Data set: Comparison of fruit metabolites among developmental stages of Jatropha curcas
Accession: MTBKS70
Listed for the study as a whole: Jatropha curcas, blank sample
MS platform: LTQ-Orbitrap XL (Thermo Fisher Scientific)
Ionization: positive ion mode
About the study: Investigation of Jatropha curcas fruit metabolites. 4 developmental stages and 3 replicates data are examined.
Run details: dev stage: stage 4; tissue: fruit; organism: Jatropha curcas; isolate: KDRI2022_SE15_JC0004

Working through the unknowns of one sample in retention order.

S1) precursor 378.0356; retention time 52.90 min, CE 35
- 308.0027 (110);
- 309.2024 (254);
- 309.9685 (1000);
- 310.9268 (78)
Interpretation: Reads as inorganic or metal-containing ion. A better scan would help confirm this. Confidence 0.78.

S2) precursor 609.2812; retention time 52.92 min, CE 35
- 195.0750 (156) C9H11N2O3+;
- 196.0669 (50);
- 236.1642 (69) C14H22NO2+;
- 237.2517 (43);
- 365.2385 (71);
- 366.2322 (130);
- 368.2707 (75);
- 369.2660 (71);
- 397.2084 (489);
- 398.2600 (924);
- 435.3186 (31);
- 436.2263 (76) C30H30NO2+ (loss of C3H11NO7);
- 437.2036 (117);
- 448.1921 (579) C30H26NO3+ (loss of C3H15NO6);
- 449.2130 (1000);
- 578.1880 (344);
- 592.0760 (39);
- 593.2351 (36)
Interpretation: Tentatively Reserpine, COC(=O)C1C2CC3c4[nH]c5cc(OC)ccc5c4CCN3CC2CC(OC(=O)c2cc(OC)c(OC)c(OC)c2)C1OC (C33H40N2O9, [M+H]+). A better scan would help confirm this. Confidence 0.53.
Structure candidates for C33H40N2O9 [M+H]+, most likely first: Reserpine, COC(=O)C1C2CC3c4[nH]c5cc(OC)ccc5c4CCN3CC2CC(OC(=O)c2cc(OC)c(OC)c(OC)c2)C1OC (53%) | Methoserpidine, COC(=O)C1C2CC3c4[nH]c5ccc(OC)cc5c4CCN3CC2CC(OC(=O)c2cc(OC)c(OC)c(OC)c2)C1OC (7%) | not listed (40%)

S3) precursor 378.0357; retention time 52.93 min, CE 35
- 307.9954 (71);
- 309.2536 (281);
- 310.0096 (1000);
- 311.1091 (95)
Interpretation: Reads as inorganic or metal-containing ion. A better scan would help confirm this. Confidence 0.78.

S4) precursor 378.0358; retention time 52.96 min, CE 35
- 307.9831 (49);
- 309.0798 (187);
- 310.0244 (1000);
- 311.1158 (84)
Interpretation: Reads as inorganic or metal-containing ion. A better scan would help confirm this. Confidence 0.78.

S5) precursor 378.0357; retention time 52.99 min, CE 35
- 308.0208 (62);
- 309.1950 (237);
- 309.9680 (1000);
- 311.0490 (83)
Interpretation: Reads as inorganic or metal-containing ion. A better scan would help confirm this. Confidence 0.78.

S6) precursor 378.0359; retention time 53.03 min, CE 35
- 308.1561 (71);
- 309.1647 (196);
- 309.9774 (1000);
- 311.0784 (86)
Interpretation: Reads as inorganic or metal-containing ion. A better scan would help confirm this. Confidence 0.78.

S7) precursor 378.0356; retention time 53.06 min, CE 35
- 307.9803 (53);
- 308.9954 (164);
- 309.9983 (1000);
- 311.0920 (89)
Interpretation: Reads as inorganic or metal-containing ion. A better scan would help confirm this. Confidence 0.78.

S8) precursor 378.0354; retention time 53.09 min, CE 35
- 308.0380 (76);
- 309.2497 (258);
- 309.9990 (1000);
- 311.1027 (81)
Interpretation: Reads as inorganic or metal-containing ion. A better scan would help confirm this. Confidence 0.78.

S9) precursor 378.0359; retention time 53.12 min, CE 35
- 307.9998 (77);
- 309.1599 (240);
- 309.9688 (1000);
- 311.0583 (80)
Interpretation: Reads as inorganic or metal-containing ion. A better scan would help confirm this. Confidence 0.78.

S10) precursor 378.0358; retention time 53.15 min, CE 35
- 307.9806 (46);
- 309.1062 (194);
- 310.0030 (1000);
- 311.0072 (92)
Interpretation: Reads as inorganic or metal-containing ion. A better scan would help confirm this. Confidence 0.78.

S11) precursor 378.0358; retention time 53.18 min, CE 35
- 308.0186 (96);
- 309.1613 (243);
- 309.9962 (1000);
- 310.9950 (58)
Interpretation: Reads as inorganic or metal-containing ion. A better scan would help confirm this. Confidence 0.78.

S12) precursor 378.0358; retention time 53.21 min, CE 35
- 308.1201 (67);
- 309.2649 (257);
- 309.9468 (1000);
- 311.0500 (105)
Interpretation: Reads as inorganic or metal-containing ion. A better scan would help confirm this. Confidence 0.78.

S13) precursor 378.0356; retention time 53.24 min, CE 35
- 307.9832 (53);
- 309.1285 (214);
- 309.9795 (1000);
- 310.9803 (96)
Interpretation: Reads as inorganic or metal-containing ion. A better scan would help confirm this. Confidence 0.78.

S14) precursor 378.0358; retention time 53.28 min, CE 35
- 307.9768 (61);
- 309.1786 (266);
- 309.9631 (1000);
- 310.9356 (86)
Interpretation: Reads as inorganic or metal-containing ion. Confidence 0.65.

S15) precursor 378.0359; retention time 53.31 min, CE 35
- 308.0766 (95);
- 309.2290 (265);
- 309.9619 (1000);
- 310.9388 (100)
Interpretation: Reads as inorganic or metal-containing ion. Confidence 0.80.
